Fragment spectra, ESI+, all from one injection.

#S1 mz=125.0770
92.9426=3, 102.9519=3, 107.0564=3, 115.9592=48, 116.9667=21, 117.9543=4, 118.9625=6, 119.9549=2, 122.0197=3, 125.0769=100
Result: Reads as inorganic or metal-containing ion. Eluted at 7.5 min.

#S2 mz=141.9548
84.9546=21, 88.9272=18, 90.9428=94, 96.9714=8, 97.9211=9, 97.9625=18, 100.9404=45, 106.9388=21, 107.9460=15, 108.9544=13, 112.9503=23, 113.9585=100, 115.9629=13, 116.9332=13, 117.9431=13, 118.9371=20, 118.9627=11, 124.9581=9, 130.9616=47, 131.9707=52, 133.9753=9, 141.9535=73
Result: Reads as inorganic or metal-containing ion. Eluted at 7.5 min.

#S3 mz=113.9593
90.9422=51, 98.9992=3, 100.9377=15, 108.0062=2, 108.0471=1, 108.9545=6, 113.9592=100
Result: Reads as inorganic or metal-containing ion. This scan alone may not settle the call. Eluted at 7.5 min.

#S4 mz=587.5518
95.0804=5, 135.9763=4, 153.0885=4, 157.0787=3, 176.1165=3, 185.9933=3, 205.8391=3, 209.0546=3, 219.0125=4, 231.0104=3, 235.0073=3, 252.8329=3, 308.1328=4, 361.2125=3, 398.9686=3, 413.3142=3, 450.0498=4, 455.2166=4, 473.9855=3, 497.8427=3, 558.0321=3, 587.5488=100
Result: The ion is C36H72N2NaO2+. This ion alone may not settle the call. Eluted at 7.4 min.

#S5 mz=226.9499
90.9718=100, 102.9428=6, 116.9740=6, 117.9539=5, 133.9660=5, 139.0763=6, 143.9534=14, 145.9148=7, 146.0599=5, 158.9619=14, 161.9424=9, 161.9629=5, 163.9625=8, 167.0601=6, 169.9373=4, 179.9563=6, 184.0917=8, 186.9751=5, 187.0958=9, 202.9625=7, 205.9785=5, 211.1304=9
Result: Reads as salt cluster ion (C3HO4F3Na3+). This scan alone may not settle the call. Eluted at 7.5 min.

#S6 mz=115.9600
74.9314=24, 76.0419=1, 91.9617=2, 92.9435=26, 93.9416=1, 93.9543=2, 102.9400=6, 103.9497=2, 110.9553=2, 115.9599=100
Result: Reads as inorganic or metal-containing ion. Eluted at 7.5 min.

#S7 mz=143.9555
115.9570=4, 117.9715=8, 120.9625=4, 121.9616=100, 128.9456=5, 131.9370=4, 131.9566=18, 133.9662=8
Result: Reads as inorganic or metal-containing ion. This scan alone may not settle the call. Eluted at 7.5 min.

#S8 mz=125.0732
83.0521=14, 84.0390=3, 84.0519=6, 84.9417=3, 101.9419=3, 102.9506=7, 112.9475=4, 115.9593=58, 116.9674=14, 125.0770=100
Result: Reads as inorganic or metal-containing ion. This scan alone may not settle the call. Eluted at 7.5 min.

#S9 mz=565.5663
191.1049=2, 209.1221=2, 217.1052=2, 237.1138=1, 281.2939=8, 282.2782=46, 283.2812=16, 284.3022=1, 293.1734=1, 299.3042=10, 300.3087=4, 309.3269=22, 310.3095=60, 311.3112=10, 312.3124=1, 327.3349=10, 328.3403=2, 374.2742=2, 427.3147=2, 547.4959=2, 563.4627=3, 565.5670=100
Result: Likely N-[2-(hexadecanoylamino)ethyl]octadecanamide, CCCCCCCCCCCCCCCCCC(=O)NCCNC(=O)CCCCCCCCCCCCCCC or a close isomer (C36H72N2O2, [M+H]+). Eluted at 7.4 min.
Fragment ions: m/z 565.5670 C36H73N2O2+ precursor | m/z 327.3349 C20H43N2O+ | m/z 310.3095 C20H40NO+ | m/z 309.3269 C20H41N2+ | m/z 299.3042 C18H39N2O+ | m/z 282.2782 C18H36NO+ | m/z 281.2939 C18H37N2+
Candidates for C36H72N2O2 [M+H]+, with the chance of each: N-[2-(hexadecanoylamino)ethyl]octadecanamide, CCCCCCCCCCCCCCCCCC(=O)NCCNC(=O)CCCCCCCCCCCCCCC 0.72 | something else 0.28

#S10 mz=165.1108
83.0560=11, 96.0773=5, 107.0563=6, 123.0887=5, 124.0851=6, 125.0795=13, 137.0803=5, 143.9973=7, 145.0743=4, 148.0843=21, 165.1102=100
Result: Tentative composition C6H14N4Na+. This spectrum alone may not be enough to confirm it. Eluted at 7.5 min.
Fragment ions: m/z 165.1102 C6H14N4Na+ precursor | m/z 148.0843 C6H11N3Na+ | m/z 137.0803 C4H10N4Na+ | m/z 123.0887 C5H12N2Na+ | m/z 107.0563 C4H8N2Na+ | m/z 96.0773 C4H11NNa+ | m/z 83.0560 C2H8N2Na+

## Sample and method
Species: Homo sapiens
Instrument: maXis
Study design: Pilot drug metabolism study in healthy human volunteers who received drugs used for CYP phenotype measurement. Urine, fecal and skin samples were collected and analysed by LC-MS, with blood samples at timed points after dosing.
Clinical group: healthy
Material: urine
Study: DrugMetabolism
